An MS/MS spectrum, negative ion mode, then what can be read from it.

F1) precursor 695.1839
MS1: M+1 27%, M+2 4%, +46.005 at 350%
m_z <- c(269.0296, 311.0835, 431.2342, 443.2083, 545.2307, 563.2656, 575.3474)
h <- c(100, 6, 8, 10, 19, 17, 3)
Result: Tentative composition C31H35O18-. This ion alone may not settle the call. (p = 0.77). Eluted at 43.3 min. Energy setting: 35.
Peak assignments: 269.0296: C11H9O8- | 443.2083: C25H31O7-

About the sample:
Listed for the study as a whole: Petroselinum crispum, blank sample
MS platform: LTQ-FT (Thermo Fisher Scientific)
Sample metadata: cultivar: Paramount; organism: Petroselinum crispum; tissue: root; treatment: cultivation shelf grown, 34S labeled
Data set: LC-MS analysis of parsley
Repository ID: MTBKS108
